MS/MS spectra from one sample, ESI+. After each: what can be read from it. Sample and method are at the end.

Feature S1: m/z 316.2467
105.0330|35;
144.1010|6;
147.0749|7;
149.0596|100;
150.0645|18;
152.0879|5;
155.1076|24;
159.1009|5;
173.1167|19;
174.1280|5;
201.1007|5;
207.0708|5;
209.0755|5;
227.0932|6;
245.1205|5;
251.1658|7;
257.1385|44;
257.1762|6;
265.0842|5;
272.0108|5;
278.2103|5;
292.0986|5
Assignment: Best ion formula, uncertain: C17H34NO4+. Confidence 0.66. RT 158 s.
Fragment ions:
  105.0330 = C7H5O+
  144.1010 = C7H14NO2+
  149.0596 = C9H9O2+
  155.1076 = C9H15O2+
  159.1009 = C8H15O3+
  173.1167 = C9H17O3+
  257.1762 = C14H25O4+ (C3H9N lost)

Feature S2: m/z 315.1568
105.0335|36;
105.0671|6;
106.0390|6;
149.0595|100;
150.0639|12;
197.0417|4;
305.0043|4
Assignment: Best ion formula, uncertain: C17H24NaO4+. Confidence 0.54. RT 49 s.
Structure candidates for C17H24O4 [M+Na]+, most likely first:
  2-octanoyloxyethyl benzoate, CCCCCCCC(=O)OCCOC(=O)c1ccccc1: 19%
  2-(2-ethylhexanoyloxy)ethyl benzoate, CCCCC(CC)C(=O)OCCOC(=O)c1ccccc1: 5%
  other: 76%
Fragment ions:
  105.0335 = C7H5O+
  149.0595 = C9H9O2+

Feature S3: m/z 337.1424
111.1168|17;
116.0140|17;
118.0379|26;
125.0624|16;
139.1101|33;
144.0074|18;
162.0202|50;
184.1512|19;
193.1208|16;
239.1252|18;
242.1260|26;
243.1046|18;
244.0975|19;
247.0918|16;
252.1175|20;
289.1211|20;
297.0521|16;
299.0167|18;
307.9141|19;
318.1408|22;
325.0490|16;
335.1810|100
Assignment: Best ion formula, uncertain: C19H22NaO4+. This ion alone may not settle the call. RT 188 s.

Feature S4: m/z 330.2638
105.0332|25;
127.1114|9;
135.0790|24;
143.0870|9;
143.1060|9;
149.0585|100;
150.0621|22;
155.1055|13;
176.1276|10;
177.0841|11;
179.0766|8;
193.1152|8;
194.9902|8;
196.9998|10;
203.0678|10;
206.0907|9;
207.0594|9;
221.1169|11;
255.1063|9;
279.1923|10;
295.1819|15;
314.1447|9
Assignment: Best ion formula, uncertain: C18H36NO4+. Confidence 0.76. RT 223 s.
Fragment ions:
  105.0332 = C7H5O+
  127.1114 = C8H15O+
  135.0790 = C9H11O+
  143.1060 = C8H15O2+
  149.0585 = C9H9O2+
  155.1055 = C9H15O2+
  176.1276 = C8H18NO3+

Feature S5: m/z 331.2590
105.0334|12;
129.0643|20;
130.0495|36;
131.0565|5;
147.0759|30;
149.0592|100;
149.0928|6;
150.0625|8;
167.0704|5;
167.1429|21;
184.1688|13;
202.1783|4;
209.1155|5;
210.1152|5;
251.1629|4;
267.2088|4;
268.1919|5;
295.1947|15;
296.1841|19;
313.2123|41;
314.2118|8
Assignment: Best ion formula, uncertain: C20H36NaO2+. This ion alone may not settle the call. RT 236 s.

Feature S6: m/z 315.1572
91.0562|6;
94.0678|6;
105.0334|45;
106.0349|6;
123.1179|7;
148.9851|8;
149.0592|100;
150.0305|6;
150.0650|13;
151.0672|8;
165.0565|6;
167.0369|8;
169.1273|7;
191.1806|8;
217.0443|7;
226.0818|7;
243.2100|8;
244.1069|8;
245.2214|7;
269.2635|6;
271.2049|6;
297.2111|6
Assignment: Best ion formula, uncertain: C17H24NaO4+. Confidence 0.54. RT 373 s.
Structure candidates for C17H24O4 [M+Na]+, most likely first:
  2-octanoyloxyethyl benzoate, CCCCCCCC(=O)OCCOC(=O)c1ccccc1: 19%
  2-(2-ethylhexanoyloxy)ethyl benzoate, CCCCC(CC)C(=O)OCCOC(=O)c1ccccc1: 5%
  other: 76%
Fragment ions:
  105.0334 = C7H5O+
  123.1179 = C9H15+
  149.0592 = C9H9O2+
  191.1806 = C14H23+
  217.0443 = C10H10NaO4+ (C7H14 lost)

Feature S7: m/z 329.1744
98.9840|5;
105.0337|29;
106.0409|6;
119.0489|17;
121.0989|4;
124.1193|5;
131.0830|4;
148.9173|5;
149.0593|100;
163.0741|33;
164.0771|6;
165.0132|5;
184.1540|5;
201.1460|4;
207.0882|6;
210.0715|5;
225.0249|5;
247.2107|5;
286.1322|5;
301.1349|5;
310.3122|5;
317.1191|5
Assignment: Best ion formula, uncertain: C20H25O4+. This scan alone may not settle the call. Confidence 0.84. RT 341 s.
Fragment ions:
  105.0337 = C7H5O+
  119.0489 = C8H7O+
  121.0989 = C9H13+
  131.0830 = C10H11+
  149.0593 = C9H9O2+
  163.0741 = C10H11O2+

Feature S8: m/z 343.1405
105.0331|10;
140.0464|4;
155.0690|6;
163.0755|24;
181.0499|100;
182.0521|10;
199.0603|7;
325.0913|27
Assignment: Best ion formula, uncertain: C17H19N4O4+. This scan alone may not settle the call. Confidence 0.74. RT 169 s.
Fragment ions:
  105.0331 = C7H5O+
  155.0690 = C8H11O3+
  163.0755 = C10H11O2+
  199.0603 = C10H7N4O+

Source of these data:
Species: Homo sapiens
Acquired on: maXis
Study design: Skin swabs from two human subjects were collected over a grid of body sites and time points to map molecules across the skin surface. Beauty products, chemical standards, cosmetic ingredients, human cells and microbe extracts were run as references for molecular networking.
Material: skin swab
Data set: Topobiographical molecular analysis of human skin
